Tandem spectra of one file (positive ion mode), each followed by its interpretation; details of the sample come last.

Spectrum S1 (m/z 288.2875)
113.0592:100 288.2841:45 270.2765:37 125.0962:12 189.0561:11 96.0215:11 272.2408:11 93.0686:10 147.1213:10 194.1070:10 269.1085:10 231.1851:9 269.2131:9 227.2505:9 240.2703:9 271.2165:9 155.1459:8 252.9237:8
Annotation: Ion formula probably C17H38NO2+. This scan alone may not settle the call. Eluted at 5.3 min.

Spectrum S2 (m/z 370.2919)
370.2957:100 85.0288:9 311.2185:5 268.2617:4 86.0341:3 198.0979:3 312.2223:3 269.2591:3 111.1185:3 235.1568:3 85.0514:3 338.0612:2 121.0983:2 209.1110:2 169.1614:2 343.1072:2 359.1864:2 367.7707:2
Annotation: Ion formula probably C21H40NO4+. This scan alone may not settle the call. Eluted at 5.4 min.

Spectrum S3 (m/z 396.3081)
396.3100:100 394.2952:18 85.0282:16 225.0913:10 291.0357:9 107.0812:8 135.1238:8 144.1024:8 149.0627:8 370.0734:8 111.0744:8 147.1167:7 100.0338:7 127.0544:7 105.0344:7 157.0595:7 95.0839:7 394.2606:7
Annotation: Ion formula probably C23H42NO4+. This scan alone may not settle the call. Eluted at 5.4 min.

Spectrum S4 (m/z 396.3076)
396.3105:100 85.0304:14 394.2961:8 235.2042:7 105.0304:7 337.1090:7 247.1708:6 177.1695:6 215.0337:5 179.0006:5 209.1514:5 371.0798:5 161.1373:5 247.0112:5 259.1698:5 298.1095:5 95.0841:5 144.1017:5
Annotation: Ion formula probably C23H42NO4+. This scan alone may not settle the call. Eluted at 5.4 min.

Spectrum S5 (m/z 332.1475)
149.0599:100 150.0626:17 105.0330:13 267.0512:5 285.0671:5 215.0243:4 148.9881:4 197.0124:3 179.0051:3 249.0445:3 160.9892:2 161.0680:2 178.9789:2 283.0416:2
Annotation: Tentatively Diethylene glycol dibenzoate, O=C(OCCOCCOC(=O)c1ccccc1)c1ccccc1 or a related isomer (C18H18O5, [M+NH4]+). (p = 0.54). Eluted at 5.4 min.
Peaks: m/z 149.0599 C9H9O2+; m/z 105.0330 C7H5O+
Structure candidates for C18H18O5 [M+NH4]+, most likely first: Diethylene glycol dibenzoate, O=C(OCCOCCOC(=O)c1ccccc1)c1ccccc1, p=45%; none of these, p=55%

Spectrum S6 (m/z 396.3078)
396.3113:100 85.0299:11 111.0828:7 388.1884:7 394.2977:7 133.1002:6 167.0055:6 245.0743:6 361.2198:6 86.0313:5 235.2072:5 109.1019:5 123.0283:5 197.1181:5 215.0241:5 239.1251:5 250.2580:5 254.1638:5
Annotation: Ion formula probably C23H42NO4+. This scan alone may not settle the call. Eluted at 5.4 min.

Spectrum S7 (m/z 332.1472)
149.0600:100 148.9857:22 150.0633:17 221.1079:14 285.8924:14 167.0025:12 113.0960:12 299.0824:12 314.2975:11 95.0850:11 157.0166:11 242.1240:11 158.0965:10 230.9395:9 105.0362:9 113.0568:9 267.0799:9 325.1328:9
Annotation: Ion C18H22NO5+, likely [M+NH4]+ of C18H18O5; structure open. This scan alone may not settle the call. (p = 0.71). Eluted at 5.5 min.
Peaks: m/z 158.0965 C11H12N+; m/z 149.0600 C9H9O2+; m/z 113.0960 C7H13O+; m/z 95.0850 C7H11+
Structure candidates for C18H18O5 [M+NH4]+, most likely first: Diethylene glycol dibenzoate, O=C(OCCOCCOC(=O)c1ccccc1)c1ccccc1, p=32%; none of these, p=68%

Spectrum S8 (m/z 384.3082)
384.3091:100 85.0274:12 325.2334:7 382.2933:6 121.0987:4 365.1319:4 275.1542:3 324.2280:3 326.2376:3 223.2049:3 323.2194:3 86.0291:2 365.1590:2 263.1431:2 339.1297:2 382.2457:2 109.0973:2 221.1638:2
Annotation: Ion formula probably C22H42NO4+. This scan alone may not settle the call. Eluted at 5.5 min.

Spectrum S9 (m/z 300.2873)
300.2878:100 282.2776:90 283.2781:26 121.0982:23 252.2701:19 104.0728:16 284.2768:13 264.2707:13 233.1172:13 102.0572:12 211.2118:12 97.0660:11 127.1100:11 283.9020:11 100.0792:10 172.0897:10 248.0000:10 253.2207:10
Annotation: The ion is C18H38NO2+. Eluted at 5.5 min.

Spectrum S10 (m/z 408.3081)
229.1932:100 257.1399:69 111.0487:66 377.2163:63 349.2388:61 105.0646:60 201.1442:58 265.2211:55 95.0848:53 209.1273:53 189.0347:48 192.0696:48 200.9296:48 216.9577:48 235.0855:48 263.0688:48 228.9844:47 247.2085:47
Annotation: Ion formula probably C24H42NO4+. This scan alone may not settle the call. Some main peaks are unassigned, so the spectrum may be mixed. Eluted at 5.5 min.

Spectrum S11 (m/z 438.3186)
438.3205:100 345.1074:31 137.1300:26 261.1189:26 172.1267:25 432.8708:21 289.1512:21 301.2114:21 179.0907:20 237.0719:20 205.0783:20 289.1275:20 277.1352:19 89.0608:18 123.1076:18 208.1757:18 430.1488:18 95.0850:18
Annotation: Ion formula probably C25H44NO5+. This scan alone may not settle the call. Some main peaks are unassigned, so the spectrum may be mixed. Eluted at 5.5 min.

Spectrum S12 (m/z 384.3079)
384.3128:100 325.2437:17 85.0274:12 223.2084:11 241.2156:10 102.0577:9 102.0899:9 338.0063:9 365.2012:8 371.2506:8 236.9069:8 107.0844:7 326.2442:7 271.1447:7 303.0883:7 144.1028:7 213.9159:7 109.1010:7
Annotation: Ion formula probably C22H42NO4+. This scan alone may not settle the call. Eluted at 5.5 min.

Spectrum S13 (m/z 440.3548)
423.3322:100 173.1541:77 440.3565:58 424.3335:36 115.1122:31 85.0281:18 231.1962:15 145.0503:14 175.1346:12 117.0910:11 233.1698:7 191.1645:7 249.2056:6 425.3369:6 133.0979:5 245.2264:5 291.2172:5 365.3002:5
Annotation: Ion C22H50NO7+, likely [M+NH4]+ of C22H46O7; structure open. This scan alone may not settle the call. (p = 0.72). Eluted at 5.6 min.
Peaks: m/z 440.3565 precursor; m/z 423.3322 C22H47O7+ (NH3 lost); m/z 249.2056 C13H29O4+; m/z 231.1962 C13H27O3+; m/z 191.1645 C10H23O3+; m/z 175.1346 C9H19O3+; m/z 173.1541 C10H21O2+; m/z 145.0503 C6H9O4+; m/z 117.0910 C6H13O2+; m/z 115.1122 C7H15O+; m/z 85.0281 C4H5O2+
Structure candidates for C22H46O7 [M+NH4]+, most likely first: CCCCOCC(C)OCC(C)OCC(C)OCC(C)OCC(C)OCC(C)O, p=30%; CCCCOC(C)COC(C)COC(C)COC(C)COC(C)COC(C)CO, p=13%; CC(C)COC(C)COC(C)COC(C)COC(C)COC(C)COC(C)CO, p=6%; none of these, p=51%

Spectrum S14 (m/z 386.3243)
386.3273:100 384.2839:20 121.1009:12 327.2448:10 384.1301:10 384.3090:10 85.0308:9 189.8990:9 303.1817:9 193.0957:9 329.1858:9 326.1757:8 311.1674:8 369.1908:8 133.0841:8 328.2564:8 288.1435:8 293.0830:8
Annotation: Ion formula probably C22H44NO4+. This scan alone may not settle the call. Eluted at 5.7 min.

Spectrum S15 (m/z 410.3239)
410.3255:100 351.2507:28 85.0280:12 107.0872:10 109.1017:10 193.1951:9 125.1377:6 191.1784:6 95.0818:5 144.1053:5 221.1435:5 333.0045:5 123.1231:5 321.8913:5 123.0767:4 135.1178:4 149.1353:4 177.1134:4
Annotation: Ion formula probably C24H44NO4+. This scan alone may not settle the call. (p = 0.75). Eluted at 5.7 min.
Peaks: m/z 410.3255 precursor; m/z 351.2507 C21H35O4+ (C3H9N lost); m/z 193.1951 C14H25+; m/z 191.1784 C14H23+; m/z 135.1178 C10H15+; m/z 109.1017 C8H13+; m/z 107.0872 C8H11+; m/z 85.0280 C4H5O2+

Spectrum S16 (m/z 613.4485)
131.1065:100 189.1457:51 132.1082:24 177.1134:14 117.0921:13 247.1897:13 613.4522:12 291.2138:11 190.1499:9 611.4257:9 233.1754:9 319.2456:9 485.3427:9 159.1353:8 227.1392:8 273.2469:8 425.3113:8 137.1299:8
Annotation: Ion formula probably C31H65O11+. This scan alone may not settle the call. (p = 0.74). Eluted at 5.7 min.
Peaks: m/z 613.4522 precursor; m/z 425.3113 C21H45O8+; m/z 247.1897 C13H27O4+; m/z 233.1754 C12H25O4+; m/z 177.1134 C8H17O4+; m/z 131.1065 C7H15O2+; m/z 117.0921 C6H13O2+
Structure candidates for C31H64O11 [M+H]+, most likely first: COC(C)COC(C)COC(C)COC(C)COC(C)COC(C)COC(C)COC(C)COC(C)COC(C)CO, p=27%; none of these, p=73%

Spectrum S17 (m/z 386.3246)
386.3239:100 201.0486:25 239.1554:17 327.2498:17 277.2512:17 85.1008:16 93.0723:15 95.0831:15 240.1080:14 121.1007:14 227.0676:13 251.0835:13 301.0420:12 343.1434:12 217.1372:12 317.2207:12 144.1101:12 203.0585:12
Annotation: Ion formula probably C22H44NO4+. This scan alone may not settle the call. Some main peaks are unassigned, so the spectrum may be mixed. Eluted at 5.7 min.

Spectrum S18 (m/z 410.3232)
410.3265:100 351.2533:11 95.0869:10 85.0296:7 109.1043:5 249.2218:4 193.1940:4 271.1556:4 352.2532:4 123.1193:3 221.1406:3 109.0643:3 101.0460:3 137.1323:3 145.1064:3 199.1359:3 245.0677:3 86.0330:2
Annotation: Ion formula probably C24H44NO4+. This scan alone may not settle the call. (p = 0.75). Eluted at 5.7 min.
Peaks: m/z 410.3265 precursor; m/z 351.2533 C21H35O4+ (C3H9N lost); m/z 249.2218 C17H29O+; m/z 193.1940 C14H25+; m/z 137.1323 C10H17+; m/z 109.0643 C7H9O+; m/z 95.0869 C7H11+; m/z 85.0296 C4H5O2+

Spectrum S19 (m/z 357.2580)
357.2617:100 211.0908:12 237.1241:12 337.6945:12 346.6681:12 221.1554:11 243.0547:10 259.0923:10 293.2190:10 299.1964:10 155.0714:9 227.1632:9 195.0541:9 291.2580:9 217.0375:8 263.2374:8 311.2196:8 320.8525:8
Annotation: Ion formula probably C18H38NaO5+. Another ion of the same compound would help confirm this. Eluted at 5.8 min.

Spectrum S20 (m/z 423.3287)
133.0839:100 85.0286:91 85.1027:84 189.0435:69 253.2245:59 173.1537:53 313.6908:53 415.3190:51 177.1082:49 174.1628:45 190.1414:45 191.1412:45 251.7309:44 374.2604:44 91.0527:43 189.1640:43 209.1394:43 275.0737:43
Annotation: The ion is C22H47O7+. This scan alone may not settle the call. Some main peaks are unassigned, so the spectrum may be mixed. Eluted at 5.8 min.

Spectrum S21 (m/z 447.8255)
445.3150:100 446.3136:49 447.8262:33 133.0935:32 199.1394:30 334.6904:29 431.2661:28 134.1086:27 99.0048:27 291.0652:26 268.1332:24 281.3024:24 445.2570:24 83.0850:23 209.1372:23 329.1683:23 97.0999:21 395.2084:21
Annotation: Low-mass fragments fit 97.0999 C7H13+, 83.0850 C6H11+. Eluted at 5.9 min.

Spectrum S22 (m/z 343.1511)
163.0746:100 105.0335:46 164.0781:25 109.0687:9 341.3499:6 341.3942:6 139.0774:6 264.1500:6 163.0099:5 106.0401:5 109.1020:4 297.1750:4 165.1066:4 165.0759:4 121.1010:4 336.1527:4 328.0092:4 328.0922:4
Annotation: Likely Di(propylene glycol) dibenzoate, CC(COCC(C)OC(=O)c1ccccc1)OC(=O)c1ccccc1 or a close isomer (C20H22O5, [M+H]+). This scan alone may not settle the call. (p = 0.70). Eluted at 5.9 min.
Peaks: m/z 163.0746 C10H11O2+; m/z 109.1020 C8H13+; m/z 105.0335 C7H5O+
Structure candidates for C20H22O5 [M+H]+, most likely first: Di(propylene glycol) dibenzoate, CC(COCC(C)OC(=O)c1ccccc1)OC(=O)c1ccccc1, p=47%; 2-(2-benzoyloxypropoxy)propyl benzoate, CC(COC(=O)c1ccccc1)OCC(C)OC(=O)c1ccccc1, p=7%; 3-(3-benzoyloxypropoxy)propyl benzoate, O=C(OCCCOCCCOC(=O)c1ccccc1)c1ccccc1, p=7%; none of these, p=39%

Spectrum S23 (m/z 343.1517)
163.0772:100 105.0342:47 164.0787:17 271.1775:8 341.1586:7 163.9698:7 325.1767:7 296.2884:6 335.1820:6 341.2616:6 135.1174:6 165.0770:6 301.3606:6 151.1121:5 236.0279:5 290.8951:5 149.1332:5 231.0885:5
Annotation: [M+H]+ of C20H22O5; best candidate, uncertain: Di(propylene glycol) dibenzoate, CC(COCC(C)OC(=O)c1ccccc1)OC(=O)c1ccccc1. This scan alone may not settle the call. (p = 0.59). Eluted at 5.9 min.
Peaks: m/z 165.0770 C6H13O5+; m/z 163.0772 C10H11O2+; m/z 151.1121 C10H15O+; m/z 149.1332 C11H17+; m/z 135.1174 C10H15+; m/z 105.0342 C7H5O+
Structure candidates for C20H22O5 [M+H]+, most likely first: Di(propylene glycol) dibenzoate, CC(COCC(C)OC(=O)c1ccccc1)OC(=O)c1ccccc1, p=59%; 2-(2-benzoyloxypropoxy)propyl benzoate, CC(COC(=O)c1ccccc1)OCC(C)OC(=O)c1ccccc1, p=8%; 3-(3-benzoyloxypropoxy)propyl benzoate, O=C(OCCCOCCCOC(=O)c1ccccc1)c1ccccc1, p=4%; none of these, p=29%

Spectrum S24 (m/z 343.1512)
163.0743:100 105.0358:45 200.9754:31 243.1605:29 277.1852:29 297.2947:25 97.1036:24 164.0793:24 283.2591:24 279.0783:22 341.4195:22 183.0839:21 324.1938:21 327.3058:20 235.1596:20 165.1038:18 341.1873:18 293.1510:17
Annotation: The ion is C20H23O5+. This scan alone may not settle the call. Some main peaks are unassigned, so the spectrum may be mixed. Eluted at 6.0 min.

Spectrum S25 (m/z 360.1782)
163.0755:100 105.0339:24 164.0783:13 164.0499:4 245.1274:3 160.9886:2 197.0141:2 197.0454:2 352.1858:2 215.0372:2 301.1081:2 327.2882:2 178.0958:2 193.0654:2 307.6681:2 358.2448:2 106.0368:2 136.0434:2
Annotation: [M+NH4]+ of C20H22O5; best candidate, uncertain: Di(propylene glycol) dibenzoate, CC(COCC(C)OC(=O)c1ccccc1)OC(=O)c1ccccc1. Class: Benzene and substituted derivatives. (p = 0.60). Eluted at 6.1 min.
Peaks: m/z 163.0755 C10H11O2+; m/z 105.0339 C7H5O+
Structure candidates for C20H22O5 [M+NH4]+, most likely first: Di(propylene glycol) dibenzoate, CC(COCC(C)OC(=O)c1ccccc1)OC(=O)c1ccccc1, p=60%; 2-(2-benzoyloxypropoxy)propyl benzoate, CC(COC(=O)c1ccccc1)OCC(C)OC(=O)c1ccccc1, p=14%; 2-(1-benzoyloxypropan-2-yloxy)propyl benzoate, CC(COC(=O)c1ccccc1)OC(C)COC(=O)c1ccccc1, p=6%; 3-(3-benzoyloxypropoxy)propyl benzoate, O=C(OCCCOCCCOC(=O)c1ccccc1)c1ccccc1, p=4%; none of these, p=16%

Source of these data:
Organism or sample type: Homo sapiens
MS platform: maXis
Sample metadata: time: Week 4; method: reverse phase C18, positive ESI, Maxis Impact II; material: skin swab, armpit; clinical group: healthy
Project: Lululemon clothes study
